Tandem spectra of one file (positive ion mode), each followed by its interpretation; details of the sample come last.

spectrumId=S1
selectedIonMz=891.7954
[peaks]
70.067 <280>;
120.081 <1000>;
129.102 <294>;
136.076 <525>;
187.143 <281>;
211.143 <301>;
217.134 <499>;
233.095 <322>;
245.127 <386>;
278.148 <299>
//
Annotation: Fragments with one fitting formula: 136.076 C8H10NO+, 120.081 C8H10N+. Possible markers: 136.076 (tyrosine immonium), 120.081 (phenylalanine immonium). No formula scored well. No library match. Eluted at 323 s.

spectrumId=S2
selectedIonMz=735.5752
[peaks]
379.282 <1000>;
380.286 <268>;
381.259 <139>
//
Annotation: Ion formula probably C42H80NaO8+. Confidence 0.81. Eluted at 516 s.
Peak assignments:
  379.282 C21H40NaO4+

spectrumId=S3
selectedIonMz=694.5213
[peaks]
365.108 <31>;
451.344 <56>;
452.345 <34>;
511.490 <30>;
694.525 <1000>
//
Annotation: Tentatively the lipid HexCer 32:1;O2 (C38H73NO8, [M+Na]+). This ion alone may not settle the call. Confidence 0.68. Eluted at 591 s.
Peak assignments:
  451.344 C27H47O5+
  511.490 C36H63O+
  694.525 C38H73NNaO8+ precursor

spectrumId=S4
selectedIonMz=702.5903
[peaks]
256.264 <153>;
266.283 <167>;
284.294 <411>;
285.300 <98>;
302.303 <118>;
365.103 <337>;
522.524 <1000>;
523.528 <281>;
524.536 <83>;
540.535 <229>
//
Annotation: Tentatively the lipid HexCer 34:0;O2 (C40H79NO8, [M+H]+). Confidence 0.63. Eluted at 637 s.
Peak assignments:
  256.264 C16H34NO+
  522.524 C34H68NO2+
  540.535 C34H70NO3+

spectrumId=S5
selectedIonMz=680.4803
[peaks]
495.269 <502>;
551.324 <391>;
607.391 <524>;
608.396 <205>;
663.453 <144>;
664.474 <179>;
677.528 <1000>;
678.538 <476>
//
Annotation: Ion formula probably C42H67NO4P+. Eluted at 707 s.

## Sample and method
Source given for the study: food metagenome
MS platform: maXis
Preparation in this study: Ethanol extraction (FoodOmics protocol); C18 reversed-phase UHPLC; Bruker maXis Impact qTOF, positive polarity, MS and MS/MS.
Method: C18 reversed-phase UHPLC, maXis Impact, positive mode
Extract: ethanol
Material: yogurt
Dataset: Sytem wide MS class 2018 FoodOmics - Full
